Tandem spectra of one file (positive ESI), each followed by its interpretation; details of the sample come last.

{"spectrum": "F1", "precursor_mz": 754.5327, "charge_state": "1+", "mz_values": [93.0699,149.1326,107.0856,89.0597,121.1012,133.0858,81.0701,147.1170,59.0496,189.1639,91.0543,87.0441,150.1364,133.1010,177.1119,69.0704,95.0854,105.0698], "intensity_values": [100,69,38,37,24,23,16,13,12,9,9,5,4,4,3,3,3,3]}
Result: Fragments with one fitting formula: 149.1326 C11H17+, 147.1170 C11H15+, 133.0858 C6H13O3+, 121.1012 C9H13+, 107.0856 C8H11+, 93.0699 C7H9+, 91.0543 C7H7+, 89.0597 C4H9O2+, 81.0701 C6H9+, 59.0496 C3H7O+. Formula: undetermined. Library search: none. Retention 6.6 min.

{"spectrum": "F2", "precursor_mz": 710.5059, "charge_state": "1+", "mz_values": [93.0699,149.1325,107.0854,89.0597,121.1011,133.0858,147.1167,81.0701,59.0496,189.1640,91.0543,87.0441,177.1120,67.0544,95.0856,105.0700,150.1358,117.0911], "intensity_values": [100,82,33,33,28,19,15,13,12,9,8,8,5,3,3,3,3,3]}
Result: Fragments with one fitting formula: 149.1325 C11H17+, 147.1167 C11H15+, 133.0858 C6H13O3+, 121.1011 C9H13+, 107.0854 C8H11+, 93.0699 C7H9+, 91.0543 C7H7+, 89.0597 C4H9O2+, 87.0441 C4H7O2+, 81.0701 C6H9+, 59.0496 C3H7O+. Formula: undetermined. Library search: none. Retention 6.6 min.

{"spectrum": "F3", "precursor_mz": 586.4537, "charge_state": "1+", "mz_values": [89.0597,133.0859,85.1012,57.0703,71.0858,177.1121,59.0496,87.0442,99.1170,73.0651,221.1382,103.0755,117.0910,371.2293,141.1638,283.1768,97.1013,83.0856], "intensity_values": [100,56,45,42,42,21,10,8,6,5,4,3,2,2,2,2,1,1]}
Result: [M+NH4]+ of C29H60O10; a weak lead is CCCCCCCCCCCOCCOCCOCCOCCOCCOCCOCCOCCOCCO or something close to it. Retention 6.6 min.
Candidates for C29H60O10 [M+NH4]+, with the chance of each: CCCCCCCCCCCOCCOCCOCCOCCOCCOCCOCCOCCOCCO, p=0.60; none of these, p=0.40
Peaks: 57.0703 = C4H9+; 59.0496 = C3H7O+; 71.0858 = C5H11+; 73.0651 = C4H9O+; 85.1012 = C6H13+; 87.0442 = C4H7O2+; 89.0597 = C4H9O2+; 99.1170 = C7H15+; 133.0859 = C6H13O3+; 177.1121 = C8H17O4+

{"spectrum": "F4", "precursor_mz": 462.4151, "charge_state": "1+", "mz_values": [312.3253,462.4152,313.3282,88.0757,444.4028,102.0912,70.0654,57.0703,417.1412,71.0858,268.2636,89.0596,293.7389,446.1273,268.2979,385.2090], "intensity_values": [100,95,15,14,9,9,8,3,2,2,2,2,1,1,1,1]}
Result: [M+H]+ of C26H55NO5; a weak lead is CCCCCCCCCCCCCCCCN(CCO)CCOCCOCCOCCO or something close to it. Likely class: Organonitrogen compounds. Retention 6.6 min.
Candidates for C26H55NO5 [M+H]+, with the chance of each: CCCCCCCCCCCCCCCCN(CCO)CCOCCOCCOCCO, p=0.56; none of these, p=0.44
Peaks: 70.0654 = C4H8N+; 88.0757 = C4H10NO+; 102.0912 = C5H12NO+; 312.3253 = C20H42NO+; 462.4152 = precursor

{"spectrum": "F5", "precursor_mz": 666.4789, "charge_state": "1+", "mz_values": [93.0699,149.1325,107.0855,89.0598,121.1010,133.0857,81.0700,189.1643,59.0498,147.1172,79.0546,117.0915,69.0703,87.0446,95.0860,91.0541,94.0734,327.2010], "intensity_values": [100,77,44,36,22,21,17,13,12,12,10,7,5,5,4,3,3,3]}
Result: Formula candidates: C34H68NO11+ (score 0.61, explains 98%). Top candidate: [M+NH4]+ of C34H64O11. Assuming C34H68NO11+: main product ions: 189.1643 C14H21+, 149.1325 C11H17+, 147.1172 C11H15+, 133.0857 C6H13O3+, 121.1010 C9H13+, 117.0915 C6H13O2+, 107.0855 C8H11+, 93.0699 C7H9+, 89.0598 C4H9O2+, 87.0446 C4H7O2+, 81.0700 C6H9+, 79.0546 C6H7+, 69.0703 C5H9+, 59.0498 C3H7O+. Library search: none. Retention 6.6 min.

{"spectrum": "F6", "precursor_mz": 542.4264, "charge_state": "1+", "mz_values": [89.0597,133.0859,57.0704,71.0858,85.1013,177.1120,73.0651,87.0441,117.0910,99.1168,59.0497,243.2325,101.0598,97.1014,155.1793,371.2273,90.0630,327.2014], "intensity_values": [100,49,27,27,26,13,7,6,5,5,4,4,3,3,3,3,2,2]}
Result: [M+NH4]+ of C27H56O9; a weak lead is CCCCCCCCCCCOCCOCCOCCOCCOCCOCCOCCOCCO or something close to it. Likely class: Organooxygen compounds. Retention 6.6 min.
Candidates for C27H56O9 [M+NH4]+, with the chance of each: CCCCCCCCCCCOCCOCCOCCOCCOCCOCCOCCOCCO, p=0.61; none of these, p=0.39
Peaks: 57.0704 = C4H9+; 59.0497 = C3H7O+; 71.0858 = C5H11+; 73.0651 = C4H9O+; 85.1013 = C6H13+; 87.0441 = C4H7O2+; 89.0597 = C4H9O2+; 99.1168 = C7H15+; 117.0910 = C6H13O2+; 133.0859 = C6H13O3+; 177.1120 = C8H17O4+

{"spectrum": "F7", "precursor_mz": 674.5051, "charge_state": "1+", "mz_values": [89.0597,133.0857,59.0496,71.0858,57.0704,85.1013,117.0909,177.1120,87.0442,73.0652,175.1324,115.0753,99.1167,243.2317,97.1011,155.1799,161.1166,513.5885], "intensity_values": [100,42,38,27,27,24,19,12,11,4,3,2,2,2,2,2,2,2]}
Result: [M+NH4]+ of C33H68O12; a weak lead is CCCCCCCCCCCOCCOCCOCCOCCOCCOCCOCCOCCOCCOCCOCCO or something close to it. Likely class: Organooxygen compounds. Retention 6.6 min.
Candidates for C33H68O12 [M+NH4]+, with the chance of each: CCCCCCCCCCCOCCOCCOCCOCCOCCOCCOCCOCCOCCOCCOCCO, p=0.65; none of these, p=0.35
Peaks: 57.0704 = C4H9+; 59.0496 = C3H7O+; 71.0858 = C5H11+; 73.0652 = C4H9O+; 85.1013 = C6H13+; 87.0442 = C4H7O2+; 89.0597 = C4H9O2+; 117.0909 = C6H13O2+; 133.0857 = C6H13O3+; 177.1120 = C8H17O4+

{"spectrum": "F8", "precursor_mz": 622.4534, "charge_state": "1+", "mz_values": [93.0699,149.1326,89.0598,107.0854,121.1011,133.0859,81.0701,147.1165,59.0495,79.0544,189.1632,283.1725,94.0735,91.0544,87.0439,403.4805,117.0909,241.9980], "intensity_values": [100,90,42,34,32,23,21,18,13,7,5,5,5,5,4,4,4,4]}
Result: Fragments with one fitting formula: 149.1326 C11H17+, 147.1165 C11H15+, 133.0859 C6H13O3+, 121.1011 C9H13+, 107.0854 C8H11+, 93.0699 C7H9+, 89.0598 C4H9O2+, 81.0701 C6H9+, 79.0544 C6H7+, 59.0495 C3H7O+. Formula candidates: C32H64NO10+ (score 0.45, explains 87%). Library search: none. Retention 6.6 min.

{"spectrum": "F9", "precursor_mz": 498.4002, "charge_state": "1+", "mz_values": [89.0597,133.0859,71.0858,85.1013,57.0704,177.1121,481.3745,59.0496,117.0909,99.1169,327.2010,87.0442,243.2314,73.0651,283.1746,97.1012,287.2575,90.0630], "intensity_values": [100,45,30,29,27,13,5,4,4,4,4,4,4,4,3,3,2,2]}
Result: [M+NH4]+ of C25H52O8; a weak lead is CCCCCCCCCCCOCCOCCOCCOCCOCCOCCOCCO or something close to it. Likely class: Organooxygen compounds. Retention 6.6 min.
Candidates for C25H52O8 [M+NH4]+, with the chance of each: CCCCCCCCCCOCC(C)OCCOCCOCCOCCOCCOCCO, p=0.30; CCCCCCCCCCCOCCOCCOCCOCCOCCOCCOCCO, p=0.12; none of these, p=0.58
Peaks: 57.0704 = C4H9+; 59.0496 = C3H7O+; 71.0858 = C5H11+; 85.1013 = C6H13+; 89.0597 = C4H9O2+; 99.1169 = C7H15+; 117.0909 = C6H13O2+; 133.0859 = C6H13O3+; 177.1121 = C8H17O4+; 481.3745 = C25H53O8+

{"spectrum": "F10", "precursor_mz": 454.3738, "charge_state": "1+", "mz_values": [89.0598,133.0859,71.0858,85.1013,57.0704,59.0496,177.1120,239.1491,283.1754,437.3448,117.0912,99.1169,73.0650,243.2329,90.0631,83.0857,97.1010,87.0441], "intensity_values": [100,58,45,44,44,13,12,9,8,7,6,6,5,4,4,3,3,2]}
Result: [M+NH4]+ of C23H48O7; a weak lead is CCCCCCCCCCCOCCOCCOCCOCCOCCOCCO or something close to it. Retention 6.6 min.
Candidates for C23H48O7 [M+NH4]+, with the chance of each: CCCCCCCCCCCOCCOCCOCCOCCOCCOCCO, p=0.39; none of these, p=0.61
Peaks: 57.0704 = C4H9+; 59.0496 = C3H7O+; 71.0858 = C5H11+; 73.0650 = C4H9O+; 85.1013 = C6H13+; 89.0598 = C4H9O2+; 99.1169 = C7H15+; 117.0912 = C6H13O2+; 133.0859 = C6H13O3+; 177.1120 = C8H17O4+; 239.1491 = C10H23O6+; 243.2329 = C15H31O2+; 283.1754 = C12H27O7+

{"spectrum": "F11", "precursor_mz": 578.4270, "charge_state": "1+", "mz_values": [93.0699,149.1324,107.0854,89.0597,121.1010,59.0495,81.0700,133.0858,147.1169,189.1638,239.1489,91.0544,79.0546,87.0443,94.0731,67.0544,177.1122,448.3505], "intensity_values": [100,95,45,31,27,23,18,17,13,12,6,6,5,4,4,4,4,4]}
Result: Formula candidates: C30H60NO9+ (score 0.56, explains 93%). Assuming C30H60NO9+: fragments: 239.1489 C10H23O6+, 189.1638 C14H21+, 149.1324 C11H17+, 147.1169 C11H15+, 133.0858 C6H13O3+, 121.1010 C9H13+, 107.0854 C8H11+, 93.0699 C7H9+, 91.0544 C7H7+, 89.0597 C4H9O2+, 87.0443 C4H7O2+, 81.0700 C6H9+, 79.0546 C6H7+, 67.0544 C5H7+, 59.0495 C3H7O+. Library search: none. Retention 6.6 min.

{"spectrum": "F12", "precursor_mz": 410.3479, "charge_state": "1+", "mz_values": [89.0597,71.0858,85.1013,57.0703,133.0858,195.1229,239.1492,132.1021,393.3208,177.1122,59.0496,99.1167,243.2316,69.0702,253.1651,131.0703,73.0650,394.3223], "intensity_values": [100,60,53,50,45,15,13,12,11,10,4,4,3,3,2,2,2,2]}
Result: [M+NH4]+ of C21H44O6; a weak lead is 2-[2-[2-[2-(2-undecoxyethoxy)ethoxy]ethoxy]ethoxy]ethanol, CCCCCCCCCCCOCCOCCOCCOCCOCCO or something close to it. Likely class: Organooxygen compounds. Retention 6.7 min.
Candidates for C21H44O6 [M+NH4]+, with the chance of each: 2-[2-[2-[2-(2-undecoxyethoxy)ethoxy]ethoxy]ethoxy]ethanol, CCCCCCCCCCCOCCOCCOCCOCCOCCO, p=0.57; CC(C)CCCCCCCCOCCOCCOCCOCCOCCO, p=0.06; CCCCCCCC(C)CCOCCOCCOCCOCCOCCO, p=0.05; CCC(C)CCCCCCCOCCOCCOCCOCCOCCO, p=0.05; none of these, p=0.27
Peaks: 57.0703 = C4H9+; 59.0496 = C3H7O+; 71.0858 = C5H11+; 85.1013 = C6H13+; 195.1229 = C8H19O5+; 239.1492 = C10H23O6+; 393.3208 = C21H45O6+

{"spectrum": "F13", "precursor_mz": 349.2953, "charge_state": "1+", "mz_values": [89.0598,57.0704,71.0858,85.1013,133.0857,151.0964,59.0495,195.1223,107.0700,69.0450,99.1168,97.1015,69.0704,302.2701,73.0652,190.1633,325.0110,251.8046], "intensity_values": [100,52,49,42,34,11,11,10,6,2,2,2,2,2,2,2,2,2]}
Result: Likely 2-[2-[2-(2-undecoxyethoxy)ethoxy]ethoxy]ethanol, CCCCCCCCCCCOCCOCCOCCOCCO or a close isomer (C19H40O5, [M+H]+). Likely class: Organooxygen compounds. Retention 6.7 min.
Candidates for C19H40O5 [M+H]+, with the chance of each: 2-[2-[2-(2-undecoxyethoxy)ethoxy]ethoxy]ethanol, CCCCCCCCCCCOCCOCCOCCOCCO, p=0.72; none of these, p=0.28
Peaks: 57.0704 = C4H9+; 59.0495 = C3H7O+; 71.0858 = C5H11+; 85.1013 = C6H13+; 107.0700 = C4H11O3+; 151.0964 = C6H15O4+; 195.1223 = C8H19O5+

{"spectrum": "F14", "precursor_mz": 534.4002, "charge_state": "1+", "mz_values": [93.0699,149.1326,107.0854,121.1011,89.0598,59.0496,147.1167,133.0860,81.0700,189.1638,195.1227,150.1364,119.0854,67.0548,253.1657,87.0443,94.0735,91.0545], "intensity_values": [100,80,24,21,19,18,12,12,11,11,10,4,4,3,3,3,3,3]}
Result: Formula candidates: C28H56NO8+ (score 0.84, explains 92%). Assuming C28H56NO8+: main product ions: 195.1227 C8H19O5+, 189.1638 C14H21+, 149.1326 C11H17+, 147.1167 C11H15+, 121.1011 C9H13+, 107.0854 C8H11+, 93.0699 C7H9+, 81.0700 C6H9+, 59.0496 C3H7O+. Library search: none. Retention 6.7 min.

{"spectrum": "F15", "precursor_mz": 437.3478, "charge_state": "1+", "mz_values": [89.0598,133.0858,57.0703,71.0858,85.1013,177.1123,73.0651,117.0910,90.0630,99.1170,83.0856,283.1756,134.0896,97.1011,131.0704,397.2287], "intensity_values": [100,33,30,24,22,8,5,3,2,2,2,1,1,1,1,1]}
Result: [M+H]+ of C23H48O7; a weak lead is CCCCCCCCCCCOCCOCCOCCOCCOCCOCCO or something close to it. Retention 6.7 min.
Candidates for C23H48O7 [M+H]+, with the chance of each: CCCCCCCCCCCOCCOCCOCCOCCOCCOCCO, p=0.60; none of these, p=0.40
Peaks: 57.0703 = C4H9+; 71.0858 = C5H11+; 73.0651 = C4H9O+; 85.1013 = C6H13+; 89.0598 = C4H9O2+; 133.0858 = C6H13O3+; 177.1123 = C8H17O4+

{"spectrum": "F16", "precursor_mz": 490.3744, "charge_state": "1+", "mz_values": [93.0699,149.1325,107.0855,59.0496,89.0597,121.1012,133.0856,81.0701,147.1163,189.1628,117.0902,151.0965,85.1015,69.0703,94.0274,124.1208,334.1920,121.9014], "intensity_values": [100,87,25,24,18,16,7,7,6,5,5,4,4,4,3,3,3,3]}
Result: Formula candidates: C26H52NO7+ (score 0.65, explains 80%). Assuming C26H52NO7+: fragment formulas: 151.0965 C6H15O4+, 149.1325 C11H17+, 147.1163 C11H15+, 121.1012 C9H13+, 117.0902 C6H13O2+, 107.0855 C8H11+, 93.0699 C7H9+, 81.0701 C6H9+, 59.0496 C3H7O+. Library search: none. Retention 6.7 min.

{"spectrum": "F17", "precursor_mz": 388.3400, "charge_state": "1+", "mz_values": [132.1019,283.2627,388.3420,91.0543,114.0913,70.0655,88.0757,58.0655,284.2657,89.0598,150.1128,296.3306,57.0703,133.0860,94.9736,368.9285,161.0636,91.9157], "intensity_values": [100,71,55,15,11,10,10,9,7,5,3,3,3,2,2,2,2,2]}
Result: [M+H]+ of C22H45NO4; a weak lead is 2-[bis(2-hydroxyethyl)amino]ethyl hexadecanoate, CCCCCCCCCCCCCCCC(=O)OCCN(CCO)CCO or something close to it. Retention 6.7 min.
Candidates for C22H45NO4 [M+H]+, with the chance of each: 2-[bis(2-hydroxyethyl)amino]ethyl hexadecanoate, CCCCCCCCCCCCCCCC(=O)OCCN(CCO)CCO, p=0.69; none of these, p=0.31
Peaks: 58.0655 = C3H8N+; 70.0655 = C4H8N+; 88.0757 = C4H10NO+; 91.0543 = C7H7+; 114.0913 = C6H12NO+; 132.1019 = C6H14NO2+; 283.2627 = C18H35O2+; 388.3420 = precursor

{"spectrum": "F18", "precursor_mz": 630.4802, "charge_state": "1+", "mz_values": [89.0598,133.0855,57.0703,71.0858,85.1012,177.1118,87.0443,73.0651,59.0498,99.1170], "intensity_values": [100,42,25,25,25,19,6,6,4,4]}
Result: [M+NH4]+ of C31H64O11; a weak lead is CCCCCCCCCCCOCCOCCOCCOCCOCCOCCOCCOCCOCCOCCO or something close to it. Retention 6.7 min.
Candidates for C31H64O11 [M+NH4]+, with the chance of each: CCCCCCCCCCCOCCOCCOCCOCCOCCOCCOCCOCCOCCOCCO, p=0.61; none of these, p=0.39
Peaks: 57.0703 = C4H9+; 59.0498 = C3H7O+; 71.0858 = C5H11+; 73.0651 = C4H9O+; 85.1012 = C6H13+; 87.0443 = C4H7O2+; 89.0598 = C4H9O2+; 99.1170 = C7H15+; 133.0855 = C6H13O3+; 177.1118 = C8H17O4+

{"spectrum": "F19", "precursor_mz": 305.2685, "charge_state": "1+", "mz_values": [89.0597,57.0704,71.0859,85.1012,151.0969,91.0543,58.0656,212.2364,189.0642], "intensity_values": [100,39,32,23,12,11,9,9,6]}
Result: [M+H]+ of C17H36O4; a weak lead is 2-[2-(2-undecoxyethoxy)ethoxy]ethanol, CCCCCCCCCCCOCCOCCOCCO or something close to it. Likely class: Organooxygen compounds. Retention 6.7 min.
Candidates for C17H36O4 [M+H]+, with the chance of each: 2-[2-(2-undecoxyethoxy)ethoxy]ethanol, CCCCCCCCCCCOCCOCCOCCO, p=0.69; 2-[2-[2-(2-methyldecoxy)ethoxy]ethoxy]ethanol, CCCCCCCCC(C)COCCOCCOCCO, p=0.04; none of these, p=0.27
Peaks: 57.0704 = C4H9+; 71.0859 = C5H11+; 85.1012 = C6H13+; 91.0543 = C7H7+; 151.0969 = C6H15O4+

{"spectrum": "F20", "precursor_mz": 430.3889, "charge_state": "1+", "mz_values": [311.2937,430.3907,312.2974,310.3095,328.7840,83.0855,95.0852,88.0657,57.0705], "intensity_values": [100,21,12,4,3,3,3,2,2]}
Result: Best ion formula, uncertain: C25H52NO4+. Retention 6.7 min.
Candidates for C25H52NO4 [M]+, with the chance of each: bis(2-hydroxyethyl)-methyl-(2-octadecanoyloxyethyl)azanium, CCCCCCCCCCCCCCCCCC(=O)OCC[N+](C)(CCO)CCO, p=0.41; none of these, p=0.59
Peaks: 310.3095 = C20H40NO+; 311.2937 = C20H39O2+; 430.3907 = precursor

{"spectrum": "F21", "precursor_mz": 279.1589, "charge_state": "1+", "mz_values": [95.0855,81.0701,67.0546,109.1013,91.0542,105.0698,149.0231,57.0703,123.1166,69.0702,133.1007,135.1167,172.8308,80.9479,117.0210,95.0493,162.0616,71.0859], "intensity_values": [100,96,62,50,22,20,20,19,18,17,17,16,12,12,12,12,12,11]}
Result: Best ion formula, uncertain: C16H23O4+. The call may need more than this one scan. Retention 6.7 min.
Candidates for C16H22O4 [M+H]+, with the chance of each: Dibutyl phthalate, CCCCOC(=O)c1ccccc1C(=O)OCCCC, p=0.30; Diisobutyl phthalate, CC(C)COC(=O)c1ccccc1C(=O)OCC(C)C, p=0.03; none of these, p=0.67
Peaks: 57.0703 = C4H9+; 67.0546 = C5H7+; 69.0702 = C5H9+; 71.0859 = C5H11+; 81.0701 = C6H9+; 91.0542 = C7H7+; 95.0493 = C6H7O+; 95.0855 = C7H11+; 105.0698 = C8H9+; 109.1013 = C8H13+; 123.1166 = C9H15+; 133.1007 = C10H13+; 135.1167 = C10H15+; 149.0231 = C8H5O3+

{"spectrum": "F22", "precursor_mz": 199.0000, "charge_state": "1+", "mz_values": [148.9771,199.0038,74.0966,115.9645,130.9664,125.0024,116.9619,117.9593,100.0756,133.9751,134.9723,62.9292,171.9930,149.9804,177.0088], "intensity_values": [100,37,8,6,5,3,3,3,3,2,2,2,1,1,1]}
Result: Likely inorganic or metal-containing ion. Retention 6.7 min.

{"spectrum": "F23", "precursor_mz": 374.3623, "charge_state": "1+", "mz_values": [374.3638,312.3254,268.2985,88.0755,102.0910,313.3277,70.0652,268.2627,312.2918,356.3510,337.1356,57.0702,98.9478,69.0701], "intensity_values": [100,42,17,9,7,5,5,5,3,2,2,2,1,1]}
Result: [M+H]+ of C22H47NO3; a weak lead is 2-[hexadecyl-[2-(2-hydroxyethoxy)ethyl]amino]ethanol, CCCCCCCCCCCCCCCCN(CCO)CCOCCO or something close to it. Retention 6.8 min.
Candidates for C22H47NO3 [M+H]+, with the chance of each: 2-[hexadecyl-[2-(2-hydroxyethoxy)ethyl]amino]ethanol, CCCCCCCCCCCCCCCCN(CCO)CCOCCO, p=0.58; none of these, p=0.42
Peaks: 70.0652 = C4H8N+; 88.0755 = C4H10NO+; 102.0910 = C5H12NO+; 312.3254 = C20H42NO+; 374.3638 = precursor

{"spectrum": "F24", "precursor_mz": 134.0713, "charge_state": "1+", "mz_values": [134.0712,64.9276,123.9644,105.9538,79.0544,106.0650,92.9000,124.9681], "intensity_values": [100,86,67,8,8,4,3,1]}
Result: The ion is C7H8N3+. Some main peaks are unassigned, so the spectrum may be mixed. Retention 6.9 min.

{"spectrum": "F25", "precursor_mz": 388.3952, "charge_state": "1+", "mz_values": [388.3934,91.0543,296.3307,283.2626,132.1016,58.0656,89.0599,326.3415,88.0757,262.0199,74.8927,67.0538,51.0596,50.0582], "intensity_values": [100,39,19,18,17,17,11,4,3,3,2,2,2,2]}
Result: Fragments with one fitting formula: 132.1016 C6H14NO2+, 91.0543 C7H7+, 89.0599 C4H9O2+, 88.0757 C4H10NO+, 67.0538 C5H7+, 58.0656 C3H8N+. Formula: undetermined. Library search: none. Retention 6.9 min.

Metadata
MS platform: Q Exactive
Run type: standard
Material: standard mix
Method: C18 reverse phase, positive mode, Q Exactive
Project: CMI - SEED - Cecum Metabolomics
